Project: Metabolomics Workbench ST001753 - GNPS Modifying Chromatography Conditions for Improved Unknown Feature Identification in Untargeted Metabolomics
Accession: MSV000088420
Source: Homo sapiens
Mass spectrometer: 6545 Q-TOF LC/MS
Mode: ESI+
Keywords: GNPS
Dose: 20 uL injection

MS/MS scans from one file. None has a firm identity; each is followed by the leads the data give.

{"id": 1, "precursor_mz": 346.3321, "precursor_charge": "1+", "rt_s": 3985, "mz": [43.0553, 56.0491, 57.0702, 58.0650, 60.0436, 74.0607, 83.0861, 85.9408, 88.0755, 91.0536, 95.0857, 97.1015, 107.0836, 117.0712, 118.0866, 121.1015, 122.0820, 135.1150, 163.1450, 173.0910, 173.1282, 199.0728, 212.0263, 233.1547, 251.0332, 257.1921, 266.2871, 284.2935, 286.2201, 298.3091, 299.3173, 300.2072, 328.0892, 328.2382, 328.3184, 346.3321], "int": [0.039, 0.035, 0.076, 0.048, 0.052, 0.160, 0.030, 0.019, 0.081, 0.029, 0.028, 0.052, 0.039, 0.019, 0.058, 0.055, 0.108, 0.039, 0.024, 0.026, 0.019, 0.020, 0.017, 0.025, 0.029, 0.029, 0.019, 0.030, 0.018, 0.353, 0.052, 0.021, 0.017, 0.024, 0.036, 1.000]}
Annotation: Tentatively N,N-bis(2-hydroxyethyl)hexadecan-1-amine oxide, CCCCCCCCCCCCCCCC[N+]([O-])(CCO)CCO or a related isomer (C20H43NO3, [M+H]+). (p = 0.55).
Peak assignments: m/z 346.3321 precursor; m/z 298.3091 C19H40NO+; m/z 284.2935 C18H38NO+; m/z 121.1015 C9H13+; m/z 118.0866 C5H12NO2+; m/z 97.1015 C7H13+; m/z 95.0857 C7H11+; m/z 91.0536 C7H7+; m/z 88.0755 C4H10NO+; m/z 83.0861 C6H11+; m/z 74.0607 C3H8NO+; m/z 60.0436 C2H6NO+; m/z 58.0650 C3H8N+; m/z 57.0702 C4H9+; m/z 56.0491 C3H6N+
Ranked candidates for C20H43NO3 [M+H]+: N,N-bis(2-hydroxyethyl)hexadecan-1-amine oxide, CCCCCCCCCCCCCCCC[N+]([O-])(CCO)CCO: 55%; not listed: 45%

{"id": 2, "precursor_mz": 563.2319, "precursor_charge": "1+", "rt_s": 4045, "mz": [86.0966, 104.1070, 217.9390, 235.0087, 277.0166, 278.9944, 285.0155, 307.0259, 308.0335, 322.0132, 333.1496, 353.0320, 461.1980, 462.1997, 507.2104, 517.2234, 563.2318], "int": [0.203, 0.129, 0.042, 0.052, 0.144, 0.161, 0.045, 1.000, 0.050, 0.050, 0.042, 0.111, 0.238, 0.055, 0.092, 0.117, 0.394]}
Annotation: Losses from the precursor: CH2O2 to 517.2234. Fragments with one fitting formula: 104.1070 C5H14NO+, 86.0966 C5H12N+. Possible markers: 86.0966 (leucine or isoleucine immonium).

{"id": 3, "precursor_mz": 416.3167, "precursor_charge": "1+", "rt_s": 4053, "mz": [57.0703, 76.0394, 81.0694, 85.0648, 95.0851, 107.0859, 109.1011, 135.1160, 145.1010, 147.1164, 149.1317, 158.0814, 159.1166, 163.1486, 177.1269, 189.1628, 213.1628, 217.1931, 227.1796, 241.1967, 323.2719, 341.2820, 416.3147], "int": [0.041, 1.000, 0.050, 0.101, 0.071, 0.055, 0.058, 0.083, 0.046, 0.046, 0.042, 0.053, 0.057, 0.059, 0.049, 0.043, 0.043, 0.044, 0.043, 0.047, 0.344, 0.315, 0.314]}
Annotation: [M+H-H2O]+ of C26H43NO4, probably Glycolithocholic acid, CC(CCC(=O)NCC(=O)O)C1CCC2C3CCC4CC(O)CCC4(C)C3CCC12C. (p = 0.81).
Peak assignments: m/z 416.3147 precursor; m/z 323.2719 C24H35+; m/z 227.1796 C17H23+; m/z 213.1628 C16H21+; m/z 189.1628 C14H21+; m/z 177.1269 C12H17O+; m/z 163.1486 C12H19+; m/z 159.1166 C12H15+; m/z 158.0814 C7H12NO3+ (piece *C(C)CCC(=O)NCC(=O)O); m/z 149.1317 C11H17+; m/z 147.1164 C11H15+; m/z 145.1010 C11H13+; m/z 135.1160 C10H15+; m/z 109.1011 C8H13+; m/z 107.0859 C8H11+; m/z 95.0851 C7H11+; m/z 85.0648 C5H9O+; m/z 81.0694 C6H9+; m/z 76.0394 C2H6NO2+; m/z 57.0703 C4H9+
Ranked candidates for C26H43NO4 [M+H-H2O]+: Glycolithocholic acid, CC(CCC(=O)NCC(=O)O)C1CCC2C3CCC4CC(O)CCC4(C)C3CCC12C: 81%; not listed: 19%

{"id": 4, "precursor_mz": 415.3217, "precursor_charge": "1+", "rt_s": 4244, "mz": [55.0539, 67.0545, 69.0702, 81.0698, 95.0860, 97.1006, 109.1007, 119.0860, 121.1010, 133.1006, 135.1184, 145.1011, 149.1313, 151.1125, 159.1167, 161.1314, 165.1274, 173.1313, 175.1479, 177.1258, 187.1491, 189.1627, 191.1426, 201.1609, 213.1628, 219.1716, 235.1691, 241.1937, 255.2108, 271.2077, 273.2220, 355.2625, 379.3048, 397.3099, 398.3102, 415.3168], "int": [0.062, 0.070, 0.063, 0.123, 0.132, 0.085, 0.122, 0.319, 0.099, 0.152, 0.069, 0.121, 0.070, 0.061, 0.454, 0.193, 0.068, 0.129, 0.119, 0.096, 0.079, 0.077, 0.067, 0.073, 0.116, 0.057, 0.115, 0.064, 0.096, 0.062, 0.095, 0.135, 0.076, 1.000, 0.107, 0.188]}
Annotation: Tentatively trihydroxycholestanoic acid, CC(CCCC(C)C1CCC2C3C(O)CC4CC(O)CCC4(C)C3CC(O)C12C)C(=O)O or a related isomer (C27H46O5, [M+H-2H2O]+). Likely class: Steroids and steroid derivatives. (p = 0.62).
Peak assignments: m/z 415.3168 precursor; m/z 397.3099 C27H41O2+; m/z 355.2625 C24H35O2+; m/z 273.2220 C19H29O+; m/z 255.2108 C19H27+; m/z 235.1691 C15H23O2+; m/z 213.1628 C16H21+; m/z 191.1426 C13H19O+; m/z 189.1627 C14H21+; m/z 175.1479 C13H19+; m/z 173.1313 C13H17+; m/z 165.1274 C11H17O+; m/z 161.1314 C12H17+; m/z 159.1167 C12H15+; m/z 151.1125 C10H15O+; m/z 149.1313 C11H17+; m/z 145.1011 C11H13+; m/z 133.1006 C10H13+; m/z 121.1010 C9H13+; m/z 119.0860 C9H11+; m/z 109.1007 C8H13+; m/z 97.1006 C7H13+; m/z 95.0860 C7H11+; m/z 81.0698 C6H9+; m/z 69.0702 C5H9+; m/z 67.0545 C5H7+; m/z 55.0539 C4H7+
Ranked candidates for C27H46O5 [M+H-2H2O]+: trihydroxycholestanoic acid, CC(CCCC(C)C1CCC2C3C(O)CC4CC(O)CCC4(C)C3CC(O)C12C)C(=O)O: 15%; CCC1C(O)C2C(CC(O)C3(C)C(C(C)CC(C)C(=O)O)CCC23)C2(C)CCC(O)CC12: 3%; not listed: 82%

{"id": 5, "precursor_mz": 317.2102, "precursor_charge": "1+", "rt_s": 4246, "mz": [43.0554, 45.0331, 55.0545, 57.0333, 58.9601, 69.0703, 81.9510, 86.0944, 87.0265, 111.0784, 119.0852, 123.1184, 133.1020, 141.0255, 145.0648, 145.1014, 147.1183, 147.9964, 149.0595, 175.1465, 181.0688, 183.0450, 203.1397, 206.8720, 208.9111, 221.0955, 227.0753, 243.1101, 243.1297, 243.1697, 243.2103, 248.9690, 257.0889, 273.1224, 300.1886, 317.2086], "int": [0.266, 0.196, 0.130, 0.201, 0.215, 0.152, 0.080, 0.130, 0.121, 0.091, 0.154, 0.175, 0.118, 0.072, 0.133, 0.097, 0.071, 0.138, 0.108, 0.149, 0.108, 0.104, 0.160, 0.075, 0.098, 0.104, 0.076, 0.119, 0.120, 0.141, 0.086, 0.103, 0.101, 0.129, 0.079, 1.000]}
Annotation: Ion formula probably C18H30NaO3+. Another ion of the same compound would help confirm this.

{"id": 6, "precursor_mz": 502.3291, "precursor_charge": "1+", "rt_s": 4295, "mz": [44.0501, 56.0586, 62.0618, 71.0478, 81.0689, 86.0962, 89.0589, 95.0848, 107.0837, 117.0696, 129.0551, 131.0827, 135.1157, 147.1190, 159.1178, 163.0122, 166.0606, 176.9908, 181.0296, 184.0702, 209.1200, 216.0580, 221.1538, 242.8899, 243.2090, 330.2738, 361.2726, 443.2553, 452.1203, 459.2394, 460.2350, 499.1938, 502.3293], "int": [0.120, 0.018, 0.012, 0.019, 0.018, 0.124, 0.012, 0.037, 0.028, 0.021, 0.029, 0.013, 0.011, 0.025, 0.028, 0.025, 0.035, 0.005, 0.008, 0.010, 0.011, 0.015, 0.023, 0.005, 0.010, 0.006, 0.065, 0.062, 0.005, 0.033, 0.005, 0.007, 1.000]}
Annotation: Losses from the precursor: C3H9N to 443.2553. Fragments with one fitting formula: 129.0551 C6H9O3+, 117.0696 C9H9+, 95.0848 C7H11+, 86.0962 C5H12N+. Possible markers: 86.0962 (leucine or isoleucine immonium).

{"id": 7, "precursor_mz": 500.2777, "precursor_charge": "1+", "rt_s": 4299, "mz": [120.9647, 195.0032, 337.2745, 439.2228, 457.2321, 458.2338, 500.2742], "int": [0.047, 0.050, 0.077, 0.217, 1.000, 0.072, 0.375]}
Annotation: A weak lead: LPE 18:2, C23H44NO7P, [M+Na]+. (p = 0.53).
Peak assignments: m/z 500.2742 precursor; m/z 457.2321 C21H39NaO7P+; m/z 439.2228 C21H37NaO6P+; m/z 337.2745 C21H37O3+; m/z 195.0032 C3H9NaO6P+

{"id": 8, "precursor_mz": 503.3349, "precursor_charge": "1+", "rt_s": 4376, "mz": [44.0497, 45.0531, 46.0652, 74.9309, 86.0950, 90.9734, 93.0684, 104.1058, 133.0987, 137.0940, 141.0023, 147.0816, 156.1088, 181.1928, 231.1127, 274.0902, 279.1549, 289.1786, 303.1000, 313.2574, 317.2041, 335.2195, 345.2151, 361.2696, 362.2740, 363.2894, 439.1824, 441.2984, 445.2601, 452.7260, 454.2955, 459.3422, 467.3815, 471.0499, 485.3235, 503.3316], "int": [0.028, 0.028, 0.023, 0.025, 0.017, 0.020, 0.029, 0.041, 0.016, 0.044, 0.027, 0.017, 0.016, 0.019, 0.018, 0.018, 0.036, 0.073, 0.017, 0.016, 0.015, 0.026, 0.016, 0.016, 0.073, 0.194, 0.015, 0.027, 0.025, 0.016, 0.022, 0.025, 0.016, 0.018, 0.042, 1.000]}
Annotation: Ion formula probably C28H48NaO6+. (p = 0.66).
Peak assignments: m/z 503.3316 precursor; m/z 485.3235 C28H46NaO5+; m/z 459.3422 C27H48NaO4+; m/z 363.2894 C23H39O3+; m/z 361.2696 C21H38NaO3+; m/z 335.2195 C18H32NaO4+; m/z 289.1786 C18H25O3+; m/z 137.0940 C7H14NaO+
Ranked candidates for C28H48O6 [M+Na]+: Brassinolide, CC(C)C(C)C(O)C(O)C(C)C1CCC2C3COC(=O)C4CC(O)C(O)CC4(C)C3CCC12C: 38%; not listed: 62%

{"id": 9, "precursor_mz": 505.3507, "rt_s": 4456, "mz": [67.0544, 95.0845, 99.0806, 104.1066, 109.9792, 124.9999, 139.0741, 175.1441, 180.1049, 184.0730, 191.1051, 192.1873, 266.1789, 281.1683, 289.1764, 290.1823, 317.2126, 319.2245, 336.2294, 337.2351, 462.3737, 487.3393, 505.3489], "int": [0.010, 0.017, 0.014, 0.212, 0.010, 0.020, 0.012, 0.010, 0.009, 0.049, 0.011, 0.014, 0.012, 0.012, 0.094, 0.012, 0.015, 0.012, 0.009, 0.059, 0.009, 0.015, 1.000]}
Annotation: Fragments with one fitting formula: 104.1066 C5H14NO+, 99.0806 C6H11O+. Possible markers: 104.1066 (choline).

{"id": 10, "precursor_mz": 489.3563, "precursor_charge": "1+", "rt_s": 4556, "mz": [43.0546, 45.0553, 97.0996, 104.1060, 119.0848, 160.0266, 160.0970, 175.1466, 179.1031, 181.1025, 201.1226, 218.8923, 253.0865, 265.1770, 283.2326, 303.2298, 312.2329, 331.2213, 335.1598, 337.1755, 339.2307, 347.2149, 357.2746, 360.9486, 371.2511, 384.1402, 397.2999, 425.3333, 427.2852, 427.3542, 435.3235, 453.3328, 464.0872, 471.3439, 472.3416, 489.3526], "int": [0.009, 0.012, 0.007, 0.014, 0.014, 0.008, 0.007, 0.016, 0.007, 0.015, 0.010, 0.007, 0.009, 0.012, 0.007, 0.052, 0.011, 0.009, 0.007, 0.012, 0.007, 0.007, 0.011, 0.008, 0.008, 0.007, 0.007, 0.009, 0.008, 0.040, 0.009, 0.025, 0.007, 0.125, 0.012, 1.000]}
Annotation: Ion formula probably C28H50NaO5+. (p = 0.62).
Peak assignments: m/z 489.3526 precursor; m/z 471.3439 C28H48NaO4+; m/z 427.3542 C27H48NaO2+; m/z 357.2746 C22H38NaO2+; m/z 303.2298 C18H32NaO2+; m/z 265.1770 C14H26NaO3+; m/z 179.1031 C9H16NaO2+; m/z 119.0848 C9H11+; m/z 43.0546 C3H7+

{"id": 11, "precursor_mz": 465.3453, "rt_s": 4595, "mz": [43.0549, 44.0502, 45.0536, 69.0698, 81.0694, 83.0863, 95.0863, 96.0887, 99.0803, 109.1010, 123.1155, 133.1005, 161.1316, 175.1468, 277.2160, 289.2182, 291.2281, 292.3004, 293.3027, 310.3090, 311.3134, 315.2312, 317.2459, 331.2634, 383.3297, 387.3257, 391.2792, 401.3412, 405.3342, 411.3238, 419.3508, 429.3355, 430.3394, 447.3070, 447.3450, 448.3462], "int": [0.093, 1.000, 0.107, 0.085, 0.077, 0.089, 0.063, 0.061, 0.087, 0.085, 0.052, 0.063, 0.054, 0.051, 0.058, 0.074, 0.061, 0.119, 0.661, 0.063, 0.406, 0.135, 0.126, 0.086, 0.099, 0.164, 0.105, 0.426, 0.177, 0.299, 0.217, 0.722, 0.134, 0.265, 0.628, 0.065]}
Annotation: Fragments with one fitting formula: 161.1316 C12H17+, 133.1005 C10H13+, 109.1010 C8H13+, 99.0803 C6H11O+, 81.0694 C6H9+, 69.0698 C5H9+.

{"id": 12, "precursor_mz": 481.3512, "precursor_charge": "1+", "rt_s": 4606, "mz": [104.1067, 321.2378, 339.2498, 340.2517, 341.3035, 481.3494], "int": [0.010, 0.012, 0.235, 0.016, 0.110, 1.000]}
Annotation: Ranked ion formulas (unconfirmed): C26H50NaO6+ (64% of fragment height).

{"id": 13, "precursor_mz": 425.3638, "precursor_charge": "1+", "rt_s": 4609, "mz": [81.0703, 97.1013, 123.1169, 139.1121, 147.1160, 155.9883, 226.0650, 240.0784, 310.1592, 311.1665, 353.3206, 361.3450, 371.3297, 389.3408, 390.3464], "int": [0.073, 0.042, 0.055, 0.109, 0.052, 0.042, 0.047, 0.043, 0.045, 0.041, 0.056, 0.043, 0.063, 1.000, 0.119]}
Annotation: Likely formula C26H48O4 ([M+H]+, ion C26H49O4+). (p = 0.78).
Peak assignments: m/z 389.3408 C26H45O2+; m/z 371.3297 C26H43O+; m/z 361.3450 C25H45O+; m/z 353.3206 C26H41+; m/z 147.1160 C11H15+; m/z 139.1121 C9H15O+; m/z 123.1169 C9H15+; m/z 97.1013 C7H13+; m/z 81.0703 C6H9+

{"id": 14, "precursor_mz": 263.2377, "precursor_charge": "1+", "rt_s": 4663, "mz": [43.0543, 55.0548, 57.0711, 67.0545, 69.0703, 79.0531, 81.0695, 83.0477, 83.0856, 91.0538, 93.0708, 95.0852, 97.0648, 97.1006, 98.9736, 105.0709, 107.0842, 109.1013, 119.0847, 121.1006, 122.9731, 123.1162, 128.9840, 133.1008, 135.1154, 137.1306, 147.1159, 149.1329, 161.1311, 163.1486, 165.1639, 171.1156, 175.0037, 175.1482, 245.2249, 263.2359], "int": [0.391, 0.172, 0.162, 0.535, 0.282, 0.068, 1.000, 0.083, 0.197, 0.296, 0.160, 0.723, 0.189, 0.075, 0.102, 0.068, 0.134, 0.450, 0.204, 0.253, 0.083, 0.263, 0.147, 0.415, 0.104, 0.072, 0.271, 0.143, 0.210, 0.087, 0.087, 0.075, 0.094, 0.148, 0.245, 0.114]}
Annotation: Composition C18H31O+; not identified further. (p = 1.00).
Peak assignments: m/z 263.2359 precursor; m/z 175.1482 C13H19+; m/z 165.1639 C12H21+; m/z 163.1486 C12H19+; m/z 149.1329 C11H17+; m/z 147.1159 C11H15+; m/z 133.1008 C10H13+; m/z 123.1162 C9H15+; m/z 121.1006 C9H13+; m/z 119.0847 C9H11+; m/z 109.1013 C8H13+; m/z 97.1006 C7H13+; m/z 97.0648 C6H9O+; m/z 95.0852 C7H11+; m/z 91.0538 C7H7+; m/z 83.0856 C6H11+; m/z 81.0695 C6H9+; m/z 69.0703 C5H9+; m/z 67.0545 C5H7+; m/z 55.0548 C4H7+; m/z 43.0543 C3H7+

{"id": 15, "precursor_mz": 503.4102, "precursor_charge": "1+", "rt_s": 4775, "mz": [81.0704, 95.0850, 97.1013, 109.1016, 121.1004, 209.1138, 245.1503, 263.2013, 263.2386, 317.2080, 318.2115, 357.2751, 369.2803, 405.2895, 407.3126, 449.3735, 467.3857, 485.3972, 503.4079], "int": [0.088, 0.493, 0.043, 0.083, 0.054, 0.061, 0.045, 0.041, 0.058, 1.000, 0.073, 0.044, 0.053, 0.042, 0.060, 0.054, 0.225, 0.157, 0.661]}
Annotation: Losses from the precursor: H2O to 485.3972. Fragments with one fitting formula: 121.1004 C9H13+, 109.1016 C8H13+, 95.0850 C7H11+, 81.0704 C6H9+.

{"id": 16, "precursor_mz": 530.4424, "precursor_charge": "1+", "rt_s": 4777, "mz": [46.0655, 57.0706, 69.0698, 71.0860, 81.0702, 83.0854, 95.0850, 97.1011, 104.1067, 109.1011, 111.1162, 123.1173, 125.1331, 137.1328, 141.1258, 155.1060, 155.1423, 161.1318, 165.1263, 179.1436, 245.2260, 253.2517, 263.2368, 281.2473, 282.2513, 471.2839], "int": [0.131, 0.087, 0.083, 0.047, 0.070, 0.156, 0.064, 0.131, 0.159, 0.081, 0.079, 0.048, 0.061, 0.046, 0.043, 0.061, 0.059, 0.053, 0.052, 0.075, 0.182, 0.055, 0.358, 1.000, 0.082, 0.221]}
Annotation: Ion formula probably C30H60NO6+. (p = 0.58).
Peak assignments: m/z 281.2473 C18H33O2+; m/z 263.2368 C18H31O+; m/z 253.2517 C17H33O+; m/z 245.2260 C18H29+; m/z 179.1436 C12H19O+; m/z 165.1263 C11H17O+; m/z 161.1318 C12H17+; m/z 155.1423 C10H19O+; m/z 155.1060 C9H15O2+; m/z 137.1328 C10H17+; m/z 125.1331 C9H17+; m/z 123.1173 C9H15+; m/z 111.1162 C8H15+; m/z 109.1011 C8H13+; m/z 97.1011 C7H13+; m/z 95.0850 C7H11+; m/z 83.0854 C6H11+; m/z 81.0702 C6H9+; m/z 71.0860 C5H11+; m/z 69.0698 C5H9+; m/z 57.0706 C4H9+
Ranked candidates for C30H56O6 [M+NH4]+: 9,10-di(hexanoyloxy)octadecanoic acid, CCCCCCCCC(OC(=O)CCCCC)C(CCCCCCCC(=O)O)OC(=O)CCCCC: 14%; not listed: 86%
